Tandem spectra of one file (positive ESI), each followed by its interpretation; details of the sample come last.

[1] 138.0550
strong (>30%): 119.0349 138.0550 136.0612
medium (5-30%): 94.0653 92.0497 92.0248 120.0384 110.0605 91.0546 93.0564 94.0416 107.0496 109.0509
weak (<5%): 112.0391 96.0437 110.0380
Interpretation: Ion formula C7H8NO2+; adduct and structure open. Much of the strong signal is not assigned to this ion. Retention time: 21 s.

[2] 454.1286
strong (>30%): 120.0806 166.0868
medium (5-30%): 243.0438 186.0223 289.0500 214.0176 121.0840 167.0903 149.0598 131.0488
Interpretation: Low-mass fragments fit 166.0868 C9H12NO2+, 120.0806 C8H10N+. Commonly read as 120.0806 (phenylalanine immonium), though other structures fit. Formula: undetermined. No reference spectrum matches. Retention time: 31 s.

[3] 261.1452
strong (>30%): 84.0447 [C4H6NO+] 86.0966 [C5H12N+] 198.1127 [C10H16NO3+] 142.0507 [C6H8NO3+]
medium (5-30%): 130.0504 [C5H8NO3+] 132.1012 [C6H14NO2+] 152.1056 244.1193 170.1174 [C9H16NO2+] 169.0854 [C9H13O3+] 131.0499 [C9H7O+] 177.0556 189.0516 [C6H9N2O5+] 102.0543 [C4H8NO2+] 149.0615 145.0274 156.0670
weak (<5%): 178.0381 151.1221 190.0569 175.0912 245.1184 261.1478 [C11H21N2O5+ (precursor)] 199.1118 159.0895 114.0550 [C5H8NO2+]
Interpretation: [M+H]+ of C11H20N2O5; probably gamma-Glutamylleucine, CC(C)CC(NC(=O)CCC(N)C(=O)O)C(=O)O or a near isomer. Class: Carboxylic acids and derivatives. Estimated probability 0.89. Retention time: 69 s.
Chance of each structure for C11H20N2O5 [M+H]+: gamma-Glutamylleucine, CC(C)CC(NC(=O)CCC(N)C(=O)O)C(=O)O: 0.47 | gamma-Glu-Ile, CCC(C)C(NC(=O)CCC(N)C(=O)O)C(=O)O: 0.05 | CC(C)CC(NC(CCC(N)=O)C(=O)O)C(=O)O: 0.04 | Glu-Leu, CC(C)CC(NC(=O)C(N)CCC(=O)O)C(=O)O: 0.03 | other: 0.41

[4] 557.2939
strong (>30%): 245.1147 [C11H13N6O+] 242.1515 171.1132 [C8H15N2O2+]
medium (5-30%): 143.1161 316.1474 [C8H22N5O8+] 246.1188 313.1912 [C19H25N2O2+] 169.0969 [C8H13N2O2+] 172.1139 243.1537 285.1951
weak (<5%): 70.0649 [C4H8N+]
Interpretation: Best ion formula, uncertain: C24H41N6O9+. Another ion of the same compound would help confirm this. Estimated probability 0.50. Retention time: 70 s.

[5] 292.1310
strong (>30%): 120.0806 [C8H10N+]
medium (5-30%): 136.0759 [C8H10NO+] 84.0445 [C4H6NO+] 186.0931 188.0710 [C11H10NO2+] 166.0870 [C9H12NO2+] 146.0627 232.0942 130.0647 [C9H8N+]
weak (<5%): 159.0905 144.0795
Interpretation: Best ion formula, uncertain: C14H18N3O4+. This scan alone may not settle the call. Estimated probability 0.78. Retention time: 89 s.
Chance of each structure for C14H17N3O4 [M+H]+: NC(CO)C(=O)NC(Cc1c[nH]c2ccccc12)C(=O)O: 0.27 | other: 0.73

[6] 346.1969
strong (>30%): 187.1081 [C8H15N2O3+] 142.0864 [C7H12NO2+]
medium (5-30%): 127.0858 [C6H11N2O+] 72.0812 [C4H10N+] 188.0731 188.1096 170.0816 [C8H12NO3+] 169.0963 143.0913 129.1032 [C6H13N2O+] 166.0824 [C4H12N3O4+] 86.0957 [C5H12N+]
weak (<5%): 132.1048 110.0736
Interpretation: C15H28N3O6+; most likely C15H27N3O6 as [M+H]+. No structure assigned. This scan alone may not settle the call. Estimated probability 0.92. Retention time: 173 s.

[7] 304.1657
strong (>30%): 188.0704 [C11H10NO2+] 146.0601 [C9H8NO+]
medium (5-30%): 205.0970 [C11H13N2O2+] 159.0900 144.0801 [C10H10N+] 189.0731 147.0652 72.0830 129.0961 84.0791
weak (<5%): 118.0655 [C8H8N+] 86.0976
Interpretation: Tentatively Val-trp, CC(C)C(N)C(=O)NC(Cc1c[nH]c2ccccc12)C(=O)O or a related isomer (C16H21N3O3, [M+H]+). Class: Carboxylic acids and derivatives. Estimated probability 0.62. Retention time: 175 s.
Chance of each structure for C16H21N3O3 [M+H]+: Val-trp, CC(C)C(N)C(=O)NC(Cc1c[nH]c2ccccc12)C(=O)O: 0.62 | 2-(2-aminopentanoylamino)-3-(1H-indol-3-yl)propanoic acid, CCCC(N)C(=O)NC(Cc1c[nH]c2ccccc12)C(=O)O: 0.07 | tryptophylvaline, CC(C)C(NC(=O)C(N)Cc1c[nH]c2ccccc12)C(=O)O: 0.04 | other: 0.27

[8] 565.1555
strong (>30%): 379.0817 409.0920 325.0709 [C18H13O6+] 391.0816 337.0711 [C19H13O6+] 427.1021 [C22H19O9+] 349.0706 511.1234 [C26H23O11+] 295.0598 [C17H11O5+]
medium (5-30%): 397.0924 [C21H17O8+] 307.0607 [C18H11O5+] 380.0848 355.0815 [C19H15O7+] 433.0919 [C24H17O8+] 410.0956 493.1123 [C26H21O10+] 421.0919 [C23H17O8+] 529.1337 [C26H25O12+] 445.0955 403.0812 [C23H15O7+] 361.0714 481.1135 [C25H21O10+] 451.1030 [C24H19O9+] 475.1028 [C26H19O9+] 439.1029 [C23H19O9+] 392.0856 469.1124 [C24H21O10+] 457.1066
Interpretation: Ion formula C26H29O14+; adduct and structure open. Estimated probability 1.00. Retention time: 205 s.

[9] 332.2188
strong (>30%): 173.1286 [C8H17N2O2+] 86.0969 [C5H12N+]
medium (5-30%): 128.1073 [C7H14NO+] 174.1339 284.1879 149.0593 [C9H9O2+]
weak (<5%): 266.1747
Interpretation: Tentatively Ser-Ile-Leu, CCC(C)C(NC(=O)C(N)CO)C(=O)NC(CC(C)C)C(=O)O or a related isomer (C15H29N3O5, [M+H]+). Class: Carboxylic acids and derivatives. Estimated probability 0.51. Retention time: 206 s.
Chance of each structure for C15H29N3O5 [M+H]+: Ser-Ile-Ile, CCC(C)C(NC(=O)C(NC(=O)C(N)CO)C(C)CC)C(=O)O: 0.16 | Ser-Ile-Leu, CCC(C)C(NC(=O)C(N)CO)C(=O)NC(CC(C)C)C(=O)O: 0.10 | Ser-Leu-Leu, CC(C)CC(NC(=O)C(CC(C)C)NC(=O)C(N)CO)C(=O)O: 0.04 | Ser-Leu-Ile, CCC(C)C(NC(=O)C(CC(C)C)NC(=O)C(N)CO)C(=O)O: 0.04 | other: 0.66

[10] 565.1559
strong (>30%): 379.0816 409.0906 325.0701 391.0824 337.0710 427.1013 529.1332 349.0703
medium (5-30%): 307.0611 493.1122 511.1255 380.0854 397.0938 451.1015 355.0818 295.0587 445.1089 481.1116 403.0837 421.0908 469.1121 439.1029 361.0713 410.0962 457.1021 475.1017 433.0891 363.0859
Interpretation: Ion formula C26H29O14+; adduct and structure open. Retention time: 207 s.

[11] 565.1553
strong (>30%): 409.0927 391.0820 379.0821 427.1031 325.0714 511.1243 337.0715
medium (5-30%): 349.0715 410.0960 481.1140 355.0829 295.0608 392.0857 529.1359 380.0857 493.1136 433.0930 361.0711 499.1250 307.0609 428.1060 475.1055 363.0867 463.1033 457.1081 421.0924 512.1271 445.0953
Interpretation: Ion formula C26H29O14+; adduct and structure open. Retention time: 211 s.

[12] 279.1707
strong (>30%): 120.0808 [C8H10N+] 86.0970 [C5H12N+]
medium (5-30%): 166.0862 [C9H12NO2+] 103.0550 [C8H7+]
Interpretation: Tentatively H-Phe-Leu-OH, CC(C)CC(NC(=O)C(N)Cc1ccccc1)C(=O)O or a related isomer (C15H22N2O3, [M+H]+). Class: Carboxylic acids and derivatives. Estimated probability 0.55. Retention time: 211 s.

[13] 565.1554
strong (>30%): 409.0921 379.0817 391.0818 427.1022 [C22H19O9+] 325.0710 [C18H13O6+] 337.0712 [C19H13O6+] 511.1237 [C26H23O11+] 349.0710
medium (5-30%): 529.1345 [C26H25O12+] 355.0814 [C19H15O7+] 295.0601 [C17H11O5+] 410.0956 493.1134 [C26H21O10+] 397.0923 [C21H17O8+] 481.1130 [C25H21O10+] 433.0923 [C24H17O8+] 380.0848 307.0602 [C18H11O5+] 445.0997 [C18H21O13+] 421.0924 [C23H17O8+] 457.1069 403.0817 [C23H15O7+] 475.1047 [C26H19O9+] 439.1027 [C23H19O9+] 499.1238 [C25H23O11+] 469.1130 [C24H21O10+] 392.0853 451.1029 [C24H19O9+]
Interpretation: Ion formula C26H29O14+; adduct and structure open. Class: Flavonoids. Estimated probability 1.00. Retention time: 213 s.

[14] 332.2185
strong (>30%): 173.1291 [C8H17N2O2+] 86.0968 [C5H12N+]
medium (5-30%): 284.1849 128.1063 [C7H14NO+] 266.1752 174.1317 210.1129 330.2285
weak (<5%): 267.1782
Interpretation: Tentatively Ser-Ile-Leu, CCC(C)C(NC(=O)C(N)CO)C(=O)NC(CC(C)C)C(=O)O or a related isomer (C15H29N3O5, [M+H]+). Estimated probability 0.50. Retention time: 213 s.
Chance of each structure for C15H29N3O5 [M+H]+: Ser-Ile-Ile, CCC(C)C(NC(=O)C(NC(=O)C(N)CO)C(C)CC)C(=O)O: 0.16 | Ser-Ile-Leu, CCC(C)C(NC(=O)C(N)CO)C(=O)NC(CC(C)C)C(=O)O: 0.10 | Ser-Leu-Leu, CC(C)CC(NC(=O)C(CC(C)C)NC(=O)C(N)CO)C(=O)O: 0.04 | Ser-Leu-Ile, CCC(C)C(NC(=O)C(CC(C)C)NC(=O)C(N)CO)C(=O)O: 0.04 | other: 0.66

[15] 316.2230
strong (>30%): 188.0708 159.0916 [C10H11N2+] 146.0604 [C9H8NO+]
medium (5-30%): 144.0814 [C10H10N+] 86.0964 [C5H12N+] 132.0801 [C9H10N+] 170.0601 [C11H8NO+] 157.1336 [C8H17N2O+] 205.0959 189.0734 149.0617 130.0638 120.0812 [C8H10N+]
weak (<5%): 129.1027 [C6H13N2O+]
Interpretation: Best ion formula, uncertain: C15H30N3O4+. Estimated probability 0.71. Retention time: 216 s.

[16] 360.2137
strong (>30%): 201.1239 [C9H17N2O3+] 86.0976
medium (5-30%): 156.1024 [C8H14NO2+] 120.0808 [C8H10N+] 202.1270 141.1019 [C7H13N2O+] 183.1135 [C9H15N2O2+] 137.0587 112.0869 [C5H10N3+] 132.1020 [C6H14NO2+] 184.0982 110.0713 [C5H8N3+] 129.1026 [C6H13N2O+] 138.0936
weak (<5%): 100.0414 229.1193 [C10H17N2O4+]
Interpretation: Tentatively Asp-Leu-Ile, CCC(C)C(NC(=O)C(CC(C)C)NC(=O)C(N)CC(=O)O)C(=O)O or a related isomer (C16H29N3O6, [M+H]+). Class: Polypeptides. Estimated probability 0.51. Retention time: 220 s.
Chance of each structure for C16H29N3O6 [M+H]+: Asp-Ile-Ile, CCC(C)C(NC(=O)C(NC(=O)C(N)CC(=O)O)C(C)CC)C(=O)O: 0.11 | Asp-Leu-Ile, CCC(C)C(NC(=O)C(CC(C)C)NC(=O)C(N)CC(=O)O)C(=O)O: 0.08 | Asp-Leu-Leu, CC(C)CC(NC(=O)C(CC(C)C)NC(=O)C(N)CC(=O)O)C(=O)O: 0.07 | Asp-Ile-Leu, CCC(C)C(NC(=O)C(N)CC(=O)O)C(=O)NC(CC(C)C)C(=O)O: 0.07 | other: 0.67

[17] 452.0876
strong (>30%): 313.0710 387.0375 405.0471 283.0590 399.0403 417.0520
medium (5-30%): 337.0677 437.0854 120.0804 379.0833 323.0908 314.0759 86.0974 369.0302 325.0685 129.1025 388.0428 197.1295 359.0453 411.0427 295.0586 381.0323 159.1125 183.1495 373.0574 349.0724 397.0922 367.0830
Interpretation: Low-mass fragments fit 129.1025 C6H13N2O+, 120.0804 C8H10N+. Commonly read as 120.0804 (phenylalanine immonium), though other structures fit. Formula: undetermined. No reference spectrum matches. Retention time: 226 s.

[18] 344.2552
strong (>30%): 86.0958 [C5H12N+] 185.1646 [C10H21N2O+]
medium (5-30%): 72.0810 [C4H10N+] 231.1698 [C11H23N2O3+] 326.1961 132.1012 [C6H14NO2+] 213.1591 [C11H21N2O2+] 186.1680 222.1455 [C8H20N3O4+] 87.1009 169.1373 120.0798 129.1015 [C6H13N2O+] 228.1803
weak (<5%): 159.0932 172.0597 [C7H10NO4+] 130.0714
Interpretation: Tentatively Val-Leu-Ile, CCC(C)C(NC(=O)C(CC(C)C)NC(=O)C(N)C(C)C)C(=O)O or a related isomer (C17H33N3O4, [M+H]+). Class: Polypeptides. Estimated probability 0.51. Retention time: 229 s.
Chance of each structure for C17H33N3O4 [M+H]+: Val-Ile-Ile, CCC(C)C(NC(=O)C(NC(=O)C(N)C(C)C)C(C)CC)C(=O)O: 0.06 | Val-Ile-Leu, CCC(C)C(NC(=O)C(N)C(C)C)C(=O)NC(CC(C)C)C(=O)O: 0.04 | Val-Leu-Ile, CCC(C)C(NC(=O)C(CC(C)C)NC(=O)C(N)C(C)C)C(=O)O: 0.03 | other: 0.87

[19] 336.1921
strong (>30%): 143.1181 [C7H15N2O+] 120.0802 [C8H10N+] 86.0967 [C5H12N+]
medium (5-30%): 166.0876 144.1188 103.0553 [C8H7+] 129.1037
weak (<5%): 177.0533 121.0830
Interpretation: Tentatively Gly-Leu-Phe, CC(C)CC(NC(=O)CN)C(=O)NC(Cc1ccccc1)C(=O)O or a related isomer (C17H25N3O4, [M+H]+). Estimated probability 0.52. Retention time: 231 s.
Chance of each structure for C17H25N3O4 [M+H]+: Gly-Ile-Phe, CCC(C)C(NC(=O)CN)C(=O)NC(Cc1ccccc1)C(=O)O: 0.22 | Gly-Leu-Phe, CC(C)CC(NC(=O)CN)C(=O)NC(Cc1ccccc1)C(=O)O: 0.19 | other: 0.59

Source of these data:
Source given for the study: food metagenome
MS platform: maXis
Study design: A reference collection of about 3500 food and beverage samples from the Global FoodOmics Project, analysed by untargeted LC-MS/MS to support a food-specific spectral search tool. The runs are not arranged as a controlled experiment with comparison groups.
Material: food and beverage
Extract: ethanol
Method: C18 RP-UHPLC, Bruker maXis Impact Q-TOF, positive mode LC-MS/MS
Title: Global Foodomics dataset 3500
